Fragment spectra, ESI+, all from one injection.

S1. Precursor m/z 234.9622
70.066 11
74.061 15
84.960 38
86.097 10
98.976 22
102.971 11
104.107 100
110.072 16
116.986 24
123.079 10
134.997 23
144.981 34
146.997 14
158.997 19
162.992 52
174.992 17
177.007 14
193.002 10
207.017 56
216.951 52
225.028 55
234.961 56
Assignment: Reads as calcium adduct ion (CaC8H5NO3S+). tR 0.3 min.

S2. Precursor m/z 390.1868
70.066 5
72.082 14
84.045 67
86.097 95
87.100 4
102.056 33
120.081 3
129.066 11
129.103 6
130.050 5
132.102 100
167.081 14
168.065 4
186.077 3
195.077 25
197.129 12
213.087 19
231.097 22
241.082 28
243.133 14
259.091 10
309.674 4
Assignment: Tentatively Glu-Glu-Leu, CC(C)CC(NC(=O)C(CCC(=O)O)NC(=O)C(N)CCC(=O)O)C(=O)O or a related isomer (C16H27N3O8, [M+H]+). Class: Polypeptides. tR 1.0 min.
Assigned peaks: 70.066: C4H8N+; 72.082: C4H10N+; 84.045: C4H6NO+; 86.097: C5H12N+; 102.056: C4H8NO2+; 129.066: C5H9N2O2+; 129.103: C6H13N2O+; 130.050: C5H8NO3+; 132.102: C6H14NO2+; 167.081: C8H11N2O2+; 195.077: C9H11N2O3+; 197.129: C10H17N2O2+; 213.087: C9H13N2O4+; 231.097: C9H15N2O5+; 241.082: C10H13N2O5+; 243.133: C11H19N2O4+
Candidates for C16H27N3O8 [M+H]+, with the chance of each: 0.34 Glu-Glu-Leu, CC(C)CC(NC(=O)C(CCC(=O)O)NC(=O)C(N)CCC(=O)O)C(=O)O; 0.10 Glu-Glu-Ile, CCC(C)C(NC(=O)C(CCC(=O)O)NC(=O)C(N)CCC(=O)O)C(=O)O; 0.56 something else

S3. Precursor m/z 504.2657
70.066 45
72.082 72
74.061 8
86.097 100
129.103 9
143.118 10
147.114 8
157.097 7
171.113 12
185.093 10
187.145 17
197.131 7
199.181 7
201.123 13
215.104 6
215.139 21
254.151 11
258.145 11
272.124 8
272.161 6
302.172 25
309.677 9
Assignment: Fragments with one fitting formula: 171.113 C8H15N2O2+, 157.097 C7H13N2O2+, 147.114 C6H15N2O2+, 143.118 C7H15N2O+, 129.103 C6H13N2O+, 86.097 C5H12N+, 74.061 C3H8NO+, 72.082 C4H10N+. Possible markers: 86.097 (leucine or isoleucine immonium). Formula: undetermined. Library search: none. tR 1.3 min.

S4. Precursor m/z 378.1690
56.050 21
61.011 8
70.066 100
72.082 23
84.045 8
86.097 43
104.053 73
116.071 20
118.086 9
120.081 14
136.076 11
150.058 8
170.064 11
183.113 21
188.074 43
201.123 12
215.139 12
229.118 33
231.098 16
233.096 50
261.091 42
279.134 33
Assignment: Likely formula C15H27N3O6S ([M+H]+, ion C15H28N3O6S+). A better scan would help confirm this. tR 1.5 min.
Assigned peaks: 56.050: C3H6N+; 61.011: C2H5S+; 70.066: C4H8N+; 72.082: C4H10N+; 84.045: C4H6NO+; 86.097: C5H12N+; 104.053: C4H10NS+; 116.071: C5H10NO2+; 118.086: C5H12NO2+; 120.081: C8H10N+; 136.076: C8H10NO+; 150.058: C5H12NO2S+; 170.064: C8H12NOS+; 183.113: C9H15N2O2+; 188.074: C8H14NO2S+; 201.123: C9H17N2O3+; 215.139: C10H19N2O3+; 229.118: C10H17N2O4+; 231.098: C9H15N2O5+; 233.096: C9H17N2O3S+; 261.091: C10H17N2O4S+; 279.134: C14H19N2O4+
Candidates for C15H27N3O6S [M+H]+, with the chance of each: 0.09 Met-Glu-Val, CSCCC(N)C(=O)NC(CCC(=O)O)C(=O)NC(C(=O)O)C(C)C; 0.03 Glu-Met-Val, CSCCC(NC(=O)C(N)CCC(=O)O)C(=O)NC(C(=O)O)C(C)C; 0.88 something else

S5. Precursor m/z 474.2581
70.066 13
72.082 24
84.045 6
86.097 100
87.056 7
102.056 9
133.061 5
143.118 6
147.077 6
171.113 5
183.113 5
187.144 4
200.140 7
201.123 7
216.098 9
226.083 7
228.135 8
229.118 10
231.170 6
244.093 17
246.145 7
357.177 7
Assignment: Fragments with one fitting formula: 147.077 C5H11N2O3+, 143.118 C7H15N2O+, 102.056 C4H8NO2+, 87.056 C3H7N2O+, 86.097 C5H12N+, 84.045 C4H6NO+, 72.082 C4H10N+. Possible markers: 86.097 (leucine or isoleucine immonium). Formula: undetermined. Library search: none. tR 1.7 min.

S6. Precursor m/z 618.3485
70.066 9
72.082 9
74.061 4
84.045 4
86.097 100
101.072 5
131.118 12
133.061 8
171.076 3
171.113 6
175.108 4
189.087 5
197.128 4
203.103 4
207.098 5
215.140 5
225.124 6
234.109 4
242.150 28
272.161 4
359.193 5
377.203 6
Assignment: Fragments with one fitting formula: 131.118 C6H15N2O+, 86.097 C5H12N+, 72.082 C4H10N+, 70.066 C4H8N+. Possible markers: 86.097 (leucine or isoleucine immonium). Formula: undetermined. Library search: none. tR 1.9 min.

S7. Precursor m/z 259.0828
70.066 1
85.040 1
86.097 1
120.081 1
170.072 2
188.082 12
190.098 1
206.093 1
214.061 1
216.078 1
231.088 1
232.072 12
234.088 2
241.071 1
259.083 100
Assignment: Likely formula C12H10N4O3 ([M+H]+, ion C12H11N4O3+). Class: Pteridines and derivatives. tR 1.9 min.
Assigned peaks: 85.040: C3H5N2O+; 170.072: C10H8N3+; 188.082: C10H10N3O+; 214.061: C11H8N3O2+; 216.078: C11H10N3O2+; 231.088: C11H11N4O2+; 232.072: C11H10N3O3+; 259.083: precursor
Candidates for C12H10N4O3 [M+H]+, with the chance of each: 0.17 11-hydroxylumichrome, Cc1cc2nc3[nH]c(=O)[nH]c(=O)c3nc2cc1CO; 0.04 8-methoxy-7-methyl-1H-benzo[g]pteridine-2,4-dione, COc1cc2nc3[nH]c(=O)[nH]c(=O)c3nc2cc1C; 0.03 8-(hydroxymethyl)-7-methyl-1H-benzo[g]pteridine-2,4-dione, Cc1cc2nc3c(=O)[nH]c(=O)nc-3[nH]c2cc1CO (in silico); 0.76 something else

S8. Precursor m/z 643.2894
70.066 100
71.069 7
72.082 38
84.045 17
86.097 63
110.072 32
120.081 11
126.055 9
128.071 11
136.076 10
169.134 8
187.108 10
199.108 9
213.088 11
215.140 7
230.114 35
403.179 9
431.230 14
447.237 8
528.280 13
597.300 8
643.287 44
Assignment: Fragments with one fitting formula: 169.134 C9H17N2O+, 136.076 C8H10NO+, 128.071 C6H10NO2+, 126.055 C6H8NO2+, 120.081 C8H10N+, 110.072 C5H8N3+, 86.097 C5H12N+, 84.045 C4H6NO+, 70.066 C4H8N+. Possible markers: 110.072 (histidine immonium), 86.097 (leucine or isoleucine immonium), 84.045 (glutamate or glutamine fragment). Formula: undetermined. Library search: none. tR 1.9 min.

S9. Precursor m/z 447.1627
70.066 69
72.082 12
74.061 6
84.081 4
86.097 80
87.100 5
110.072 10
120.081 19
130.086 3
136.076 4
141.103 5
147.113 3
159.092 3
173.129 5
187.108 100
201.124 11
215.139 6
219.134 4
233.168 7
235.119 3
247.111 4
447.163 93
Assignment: Fragments with one fitting formula: 120.081 C8H10N+, 110.072 C5H8N3+, 86.097 C5H12N+, 74.061 C3H8NO+, 72.082 C4H10N+, 70.066 C4H8N+. Possible markers: 120.081 (phenylalanine immonium), 86.097 (leucine or isoleucine immonium), 70.066 (proline immonium). Ranked ion formulas (unconfirmed): C19H23N6O7+ (93% of fragment height). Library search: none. tR 2.0 min.

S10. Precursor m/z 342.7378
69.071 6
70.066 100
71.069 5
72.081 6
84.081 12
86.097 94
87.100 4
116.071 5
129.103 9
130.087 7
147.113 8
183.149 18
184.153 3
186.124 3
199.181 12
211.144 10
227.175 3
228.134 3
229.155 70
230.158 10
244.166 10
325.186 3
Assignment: Fragments with one fitting formula: 130.087 C6H12NO2+, 129.103 C6H13N2O+, 116.071 C5H10NO2+, 86.097 C5H12N+, 84.081 C5H10N+, 72.081 C4H10N+, 70.066 C4H8N+, 69.071 C5H9+. Possible markers: 86.097 (leucine or isoleucine immonium), 70.066 (proline immonium). Formula: undetermined. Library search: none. tR 2.1 min.

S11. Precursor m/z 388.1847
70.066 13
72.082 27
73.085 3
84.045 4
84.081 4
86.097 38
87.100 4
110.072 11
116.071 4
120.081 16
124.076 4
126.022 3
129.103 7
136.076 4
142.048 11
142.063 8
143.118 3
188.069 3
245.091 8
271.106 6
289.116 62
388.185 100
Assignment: Ion formula probably C18H27N3NaO5+. tR 2.1 min.
Assigned peaks: 70.066: C4H8N+; 72.082: C4H10N+; 84.045: C4H6NO+; 84.081: C5H10N+; 86.097: C5H12N+; 110.072: C5H8N3+; 116.071: C5H10NO2+; 120.081: C8H10N+; 124.076: C7H10NO+; 129.103: C6H13N2O+; 136.076: C8H10NO+; 142.048: C4H9NNaO3+; 142.063: C8H9NNa+; 143.118: C7H15N2O+; 188.069: C9H11NNaO2+; 271.106: C13H16N2NaO3+; 289.116: C13H18N2NaO4+; 388.185: precursor
Candidates for C18H27N3O5 [M+Na]+, with the chance of each: 0.10 Val-Phe-Thr, CC(C)C(N)C(=O)NC(Cc1ccccc1)C(=O)NC(C(=O)O)C(C)O; 0.08 Thr-Phe-Val, CC(C)C(NC(=O)C(Cc1ccccc1)NC(=O)C(N)C(C)O)C(=O)O; 0.06 Phe-Ile-Ser, CCC(C)C(NC(=O)C(N)Cc1ccccc1)C(=O)NC(CO)C(=O)O; 0.04 Phe-Val-Thr, CC(C)C(NC(=O)C(N)Cc1ccccc1)C(=O)NC(C(=O)O)C(C)O; 0.72 something else

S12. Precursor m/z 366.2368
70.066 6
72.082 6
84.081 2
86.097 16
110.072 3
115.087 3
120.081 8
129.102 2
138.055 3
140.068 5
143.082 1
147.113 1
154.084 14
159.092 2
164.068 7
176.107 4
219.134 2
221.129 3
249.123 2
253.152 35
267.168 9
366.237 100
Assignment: Ion formula probably C17H33N3NaO4+. A better scan would help confirm this. tR 2.2 min.
Assigned peaks: 70.066: C4H8N+; 72.082: C4H10N+; 84.081: C5H10N+; 86.097: C5H12N+; 110.072: C5H8N3+; 115.087: C5H11N2O+; 120.081: C8H10N+; 129.102: C6H13N2O+; 138.055: C7H8NO2+; 140.068: C5H11NNaO2+; 143.082: C6H11N2O2+; 147.113: C6H15N2O2+; 154.084: C6H13NNaO2+; 159.092: C10H11N2+; 164.068: C7H11NNaO2+; 176.107: C11H14NO+; 219.134: C9H19N2O4+; 253.152: C11H22N2NaO3+; 267.168: C12H24N2NaO3+; 366.237: precursor

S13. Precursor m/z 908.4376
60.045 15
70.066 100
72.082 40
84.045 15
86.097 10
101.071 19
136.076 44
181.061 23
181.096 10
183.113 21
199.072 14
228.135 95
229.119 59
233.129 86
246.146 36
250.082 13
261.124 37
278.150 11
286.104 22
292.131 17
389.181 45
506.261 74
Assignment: Ion formula probably C40H62N9O15+. tR 2.3 min.
Assigned peaks: 60.045: C2H6NO+; 70.066: C4H8N+; 72.082: C4H10N+; 84.045: C4H6NO+; 86.097: C5H12N+; 101.071: C4H9N2O+; 136.076: C8H10NO+; 181.061: C8H9N2O3+; 181.096: C7H11N5O+•; 183.113: C9H15N2O2+; 199.072: C8H11N2O4+; 228.135: C10H18N3O3+; 229.119: C10H17N2O4+; 233.129: C13H17N2O2+; 250.082: C11H12N3O4+; 261.124: C14H17N2O3+; 278.150: C14H20N3O3+; 292.131: C15H14N7+; 389.181: C18H29O9+

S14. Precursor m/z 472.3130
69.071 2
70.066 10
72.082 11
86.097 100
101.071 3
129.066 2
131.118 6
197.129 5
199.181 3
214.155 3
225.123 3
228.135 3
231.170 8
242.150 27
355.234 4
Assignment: Likely formula C22H41N5O6 ([M+H]+, ion C22H42N5O6+). tR 2.4 min.
Assigned peaks: 70.066: C4H8N+; 72.082: C4H10N+; 86.097: C5H12N+; 131.118: C6H15N2O+; 197.129: C10H17N2O2+; 231.170: C11H23N2O3+; 242.150: C11H20N3O3+

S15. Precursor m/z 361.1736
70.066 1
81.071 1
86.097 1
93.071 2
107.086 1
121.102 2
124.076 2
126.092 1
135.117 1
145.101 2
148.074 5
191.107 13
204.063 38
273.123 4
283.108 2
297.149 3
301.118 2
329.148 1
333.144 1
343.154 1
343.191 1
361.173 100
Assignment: Fragments with one fitting formula: 124.076 C7H10NO+, 121.102 C9H13+. Formula: undetermined. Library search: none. tR 2.8 min.

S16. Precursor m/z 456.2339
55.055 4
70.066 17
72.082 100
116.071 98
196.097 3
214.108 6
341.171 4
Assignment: Ranked ion formulas (unconfirmed): C21H34N3O8+ (92% of fragment height). If right, neutral C21H33N3O8, [M+H]+. If C21H34N3O8+: fragments: 214.108 C10H16NO4+, 116.071 C5H10NO2+, 72.082 C4H10N+, 70.066 C4H8N+. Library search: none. tR 2.9 min.

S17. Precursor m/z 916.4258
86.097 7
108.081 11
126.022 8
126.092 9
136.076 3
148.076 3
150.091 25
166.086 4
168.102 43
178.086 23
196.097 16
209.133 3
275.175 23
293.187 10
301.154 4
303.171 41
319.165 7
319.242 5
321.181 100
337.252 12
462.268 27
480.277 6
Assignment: Fragments with one fitting formula: 150.091 C9H12NO+, 126.092 C7H12NO+, 108.081 C7H10N+, 86.097 C5H12N+. Formula: undetermined. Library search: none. tR 3.0 min.

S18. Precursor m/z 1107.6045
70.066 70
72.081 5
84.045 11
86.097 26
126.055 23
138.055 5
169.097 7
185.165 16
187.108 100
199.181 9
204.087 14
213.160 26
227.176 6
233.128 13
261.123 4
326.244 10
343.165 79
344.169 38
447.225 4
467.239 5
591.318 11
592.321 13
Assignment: Fragments with one fitting formula: 169.097 C8H13N2O2+, 138.055 C7H8NO2+, 126.055 C6H8NO2+, 86.097 C5H12N+, 84.045 C4H6NO+, 70.066 C4H8N+. Possible markers: 86.097 (leucine or isoleucine immonium), 70.066 (proline immonium). Formula: undetermined. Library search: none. tR 3.2 min.

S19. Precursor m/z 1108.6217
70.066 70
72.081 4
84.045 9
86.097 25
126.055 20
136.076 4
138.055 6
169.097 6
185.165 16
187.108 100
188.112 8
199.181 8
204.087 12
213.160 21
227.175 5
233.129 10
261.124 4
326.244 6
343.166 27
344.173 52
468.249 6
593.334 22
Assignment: Fragments with one fitting formula: 169.097 C8H13N2O2+, 138.055 C7H8NO2+, 126.055 C6H8NO2+, 86.097 C5H12N+, 84.045 C4H6NO+, 70.066 C4H8N+. Possible markers: 86.097 (leucine or isoleucine immonium), 70.066 (proline immonium). Formula: undetermined. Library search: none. tR 3.2 min.

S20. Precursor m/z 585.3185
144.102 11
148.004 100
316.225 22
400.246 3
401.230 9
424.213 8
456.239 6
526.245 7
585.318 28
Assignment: Ion formula probably C27H50N2NaO8S+. tR 4.0 min.
Assigned peaks: 144.102: C7H14NO2+; 316.225: C18H31NNaO2+; 424.213: C20H35NNaO5S+; 456.239: C21H39NNaO6S+; 526.245: C24H41NNaO8S+; 585.318: precursor
Candidates for C27H50N2O8S [M+Na]+, with the chance of each: 0.15 C[N+](C)(C)CC(CC(=O)[O-])OC(=O)CCCCCCCC=CCCCCCCCC(=O)NCCS(=O)(=O)O (in silico); 0.85 something else

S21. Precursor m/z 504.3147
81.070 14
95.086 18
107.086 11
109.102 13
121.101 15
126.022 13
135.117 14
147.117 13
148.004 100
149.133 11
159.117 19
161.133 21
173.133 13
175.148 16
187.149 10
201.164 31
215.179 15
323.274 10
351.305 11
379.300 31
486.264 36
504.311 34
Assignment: Fragments with one fitting formula: 173.133 C13H17+, 161.133 C12H17+, 159.117 C12H15+, 149.133 C11H17+, 147.117 C11H15+, 135.117 C10H15+, 121.101 C9H13+, 109.102 C8H13+, 107.086 C8H11+, 95.086 C7H11+, 81.070 C6H9+. Formula: undetermined. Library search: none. tR 4.6 min.

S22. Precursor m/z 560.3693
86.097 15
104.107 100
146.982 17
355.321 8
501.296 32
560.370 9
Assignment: Tentatively the lipid LPC 19:0 (C27H56NO7P, [M+Na]+). tR 5.0 min.
Assigned peaks: 86.097: C5H12N+; 104.107: C5H14NO+; 146.982: C2H5NaO4P+; 355.321: C22H43O3+; 501.296: C24H47NaO7P+; 560.370: precursor

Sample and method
Organism or sample type: Mus musculus
Instrument: Q Exactive
Dose: 0.3 uM
Treatment: spike-in Phe-CDCA
Genotype: ApoE knockout
Material: feces
Study: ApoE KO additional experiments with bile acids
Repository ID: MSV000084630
